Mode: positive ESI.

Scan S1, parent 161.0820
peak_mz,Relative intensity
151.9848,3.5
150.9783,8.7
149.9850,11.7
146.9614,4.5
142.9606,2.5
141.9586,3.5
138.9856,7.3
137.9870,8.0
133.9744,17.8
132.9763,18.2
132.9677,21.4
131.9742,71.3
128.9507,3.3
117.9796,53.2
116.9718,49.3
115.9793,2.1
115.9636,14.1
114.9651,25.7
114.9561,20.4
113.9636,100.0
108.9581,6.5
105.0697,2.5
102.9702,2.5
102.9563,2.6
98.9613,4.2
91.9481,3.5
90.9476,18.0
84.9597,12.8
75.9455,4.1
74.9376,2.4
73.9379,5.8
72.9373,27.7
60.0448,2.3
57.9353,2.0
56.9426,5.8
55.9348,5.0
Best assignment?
Likely inorganic or metal-containing ion. Estimated probability 0.80. It comes off at 0.0 min.

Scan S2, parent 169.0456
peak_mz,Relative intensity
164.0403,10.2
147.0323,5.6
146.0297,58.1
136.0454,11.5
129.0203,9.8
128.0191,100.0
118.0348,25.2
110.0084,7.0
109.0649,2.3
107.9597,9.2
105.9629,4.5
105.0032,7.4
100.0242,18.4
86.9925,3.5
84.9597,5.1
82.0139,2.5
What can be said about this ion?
Likely magnesium adduct ion: MgC5H9N2O3+. This scan alone may not settle the call. Estimated probability 0.91. It comes off at 0.2 min.

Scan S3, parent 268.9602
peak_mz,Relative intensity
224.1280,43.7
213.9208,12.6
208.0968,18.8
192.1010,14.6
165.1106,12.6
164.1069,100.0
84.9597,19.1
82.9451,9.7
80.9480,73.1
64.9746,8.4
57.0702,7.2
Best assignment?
Unknown. It comes off at 0.3 min.

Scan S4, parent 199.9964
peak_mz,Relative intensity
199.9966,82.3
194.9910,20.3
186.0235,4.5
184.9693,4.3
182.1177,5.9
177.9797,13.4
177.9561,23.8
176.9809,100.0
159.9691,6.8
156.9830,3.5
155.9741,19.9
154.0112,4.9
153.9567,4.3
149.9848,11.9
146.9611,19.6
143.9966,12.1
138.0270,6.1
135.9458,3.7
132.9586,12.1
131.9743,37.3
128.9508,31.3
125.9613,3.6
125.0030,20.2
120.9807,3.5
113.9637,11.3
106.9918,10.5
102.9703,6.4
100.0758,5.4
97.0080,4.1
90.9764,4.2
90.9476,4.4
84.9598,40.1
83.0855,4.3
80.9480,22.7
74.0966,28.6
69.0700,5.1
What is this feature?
Likely inorganic or metal-containing ion. Estimated probability 0.80. It comes off at 0.3 min.

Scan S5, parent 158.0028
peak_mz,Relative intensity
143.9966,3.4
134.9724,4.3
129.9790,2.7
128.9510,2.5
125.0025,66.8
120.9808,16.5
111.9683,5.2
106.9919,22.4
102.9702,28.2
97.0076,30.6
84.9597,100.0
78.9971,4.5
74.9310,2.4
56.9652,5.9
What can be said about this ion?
Likely calcium adduct ion: CaC6H4N3+. Estimated probability 0.67. It comes off at 0.3 min.

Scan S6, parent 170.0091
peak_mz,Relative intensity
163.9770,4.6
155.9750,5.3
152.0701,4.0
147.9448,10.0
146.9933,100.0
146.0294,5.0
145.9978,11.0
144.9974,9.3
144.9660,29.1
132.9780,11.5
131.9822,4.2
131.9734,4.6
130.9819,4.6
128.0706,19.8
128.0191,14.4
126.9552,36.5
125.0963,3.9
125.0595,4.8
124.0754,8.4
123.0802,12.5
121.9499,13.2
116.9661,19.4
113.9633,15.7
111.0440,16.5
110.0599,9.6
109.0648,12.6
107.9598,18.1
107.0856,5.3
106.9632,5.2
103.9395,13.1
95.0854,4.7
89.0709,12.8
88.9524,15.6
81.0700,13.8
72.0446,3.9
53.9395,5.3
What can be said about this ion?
Likely inorganic or metal-containing ion. Estimated probability 0.80. It comes off at 0.4 min.

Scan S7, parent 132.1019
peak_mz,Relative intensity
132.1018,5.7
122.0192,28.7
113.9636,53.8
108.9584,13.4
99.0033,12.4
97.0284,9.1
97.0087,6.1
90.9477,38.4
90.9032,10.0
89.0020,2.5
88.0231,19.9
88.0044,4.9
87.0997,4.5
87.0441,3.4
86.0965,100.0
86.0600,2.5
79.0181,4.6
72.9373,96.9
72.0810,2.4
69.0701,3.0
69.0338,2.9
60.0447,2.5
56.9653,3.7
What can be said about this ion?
Ion C6H14NO2+, likely [M+H]+ of C6H13NO2; structure open. Much of the strong signal is not assigned to this ion. It comes off at 0.4 min.

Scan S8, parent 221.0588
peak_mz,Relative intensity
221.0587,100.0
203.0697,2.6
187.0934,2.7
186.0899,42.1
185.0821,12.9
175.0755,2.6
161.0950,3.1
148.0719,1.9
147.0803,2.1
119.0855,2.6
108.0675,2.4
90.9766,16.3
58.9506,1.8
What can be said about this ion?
Ion formula probably C10H10ClN4+. This spectrum alone may not be enough to confirm it. Estimated probability 0.75. It comes off at 0.7 min.
Peaks:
- m/z 221.0587 precursor
- m/z 186.0899 C10H10N4+•
- m/z 185.0821 C10H9N4+

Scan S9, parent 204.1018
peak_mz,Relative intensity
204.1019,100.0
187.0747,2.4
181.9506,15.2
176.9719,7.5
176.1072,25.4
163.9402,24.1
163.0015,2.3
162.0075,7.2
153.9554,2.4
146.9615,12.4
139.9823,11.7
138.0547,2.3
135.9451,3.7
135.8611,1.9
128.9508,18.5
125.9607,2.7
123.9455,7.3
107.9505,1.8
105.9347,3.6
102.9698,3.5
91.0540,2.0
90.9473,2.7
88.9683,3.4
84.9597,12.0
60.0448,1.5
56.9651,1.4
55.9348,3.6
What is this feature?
Likely inorganic or metal-containing ion. Estimated probability 0.80. It comes off at 0.8 min.

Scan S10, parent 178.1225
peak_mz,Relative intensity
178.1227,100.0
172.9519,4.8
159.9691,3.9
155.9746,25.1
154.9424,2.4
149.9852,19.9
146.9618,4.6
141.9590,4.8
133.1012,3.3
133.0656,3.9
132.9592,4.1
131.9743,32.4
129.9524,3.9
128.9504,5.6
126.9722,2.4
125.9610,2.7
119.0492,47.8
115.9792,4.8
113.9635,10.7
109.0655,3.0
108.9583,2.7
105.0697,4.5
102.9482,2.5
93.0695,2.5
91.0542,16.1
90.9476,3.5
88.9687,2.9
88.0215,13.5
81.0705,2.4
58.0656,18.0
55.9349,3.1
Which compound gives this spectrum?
Ion formula C11H16NO+; adduct and structure open. It comes off at 1.2 min.

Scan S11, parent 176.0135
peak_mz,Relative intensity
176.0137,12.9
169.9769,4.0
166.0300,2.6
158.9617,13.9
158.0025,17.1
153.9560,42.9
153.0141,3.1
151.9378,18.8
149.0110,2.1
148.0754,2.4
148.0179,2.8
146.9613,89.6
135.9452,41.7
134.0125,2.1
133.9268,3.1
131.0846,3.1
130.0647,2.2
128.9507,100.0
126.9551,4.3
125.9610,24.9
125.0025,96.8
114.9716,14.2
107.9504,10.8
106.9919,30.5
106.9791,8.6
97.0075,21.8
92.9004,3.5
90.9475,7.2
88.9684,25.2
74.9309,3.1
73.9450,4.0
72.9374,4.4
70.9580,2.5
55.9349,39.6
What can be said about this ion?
Likely inorganic or metal-containing ion. This scan alone may not settle the call. Estimated probability 0.78. It comes off at 1.3 min.

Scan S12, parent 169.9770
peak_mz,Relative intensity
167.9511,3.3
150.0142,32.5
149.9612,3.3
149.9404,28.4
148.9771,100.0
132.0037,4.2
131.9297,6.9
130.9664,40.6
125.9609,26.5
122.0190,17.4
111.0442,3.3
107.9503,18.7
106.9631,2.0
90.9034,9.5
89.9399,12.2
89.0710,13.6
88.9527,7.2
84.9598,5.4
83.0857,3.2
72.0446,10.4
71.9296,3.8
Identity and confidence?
Likely inorganic or metal-containing ion. Estimated probability 0.80. It comes off at 2.0 min.

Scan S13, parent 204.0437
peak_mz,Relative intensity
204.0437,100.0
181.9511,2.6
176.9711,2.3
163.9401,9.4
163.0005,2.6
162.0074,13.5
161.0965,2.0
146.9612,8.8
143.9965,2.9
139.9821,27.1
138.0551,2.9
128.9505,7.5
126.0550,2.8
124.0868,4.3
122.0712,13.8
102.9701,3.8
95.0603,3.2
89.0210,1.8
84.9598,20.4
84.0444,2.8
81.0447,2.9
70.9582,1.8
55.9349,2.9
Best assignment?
Ion formula probably C14H6NO+. May be an in-source fragment. It comes off at 2.3 min.

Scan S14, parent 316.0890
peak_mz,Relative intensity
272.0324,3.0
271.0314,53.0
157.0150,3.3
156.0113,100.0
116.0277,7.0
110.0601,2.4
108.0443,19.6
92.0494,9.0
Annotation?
Neutral losses: C2H7N to 271.0314. It comes off at 2.4 min.

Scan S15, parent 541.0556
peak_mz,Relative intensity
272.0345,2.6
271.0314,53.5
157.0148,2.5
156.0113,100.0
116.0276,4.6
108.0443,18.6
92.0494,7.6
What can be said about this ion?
Possibly a dimer of the ion at 271.0314. It comes off at 2.4 min.

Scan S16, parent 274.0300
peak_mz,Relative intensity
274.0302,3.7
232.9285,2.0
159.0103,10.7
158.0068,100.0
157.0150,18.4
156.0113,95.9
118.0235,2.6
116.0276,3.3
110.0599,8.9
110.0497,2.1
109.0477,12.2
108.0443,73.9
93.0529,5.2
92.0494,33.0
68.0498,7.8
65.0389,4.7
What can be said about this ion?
Unassigned. It comes off at 2.4 min.

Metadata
Instrument: Q Exactive
Run type: standard
Material: standard mix
Method: C18 RP-UHPLC Q Exactive positive
Study: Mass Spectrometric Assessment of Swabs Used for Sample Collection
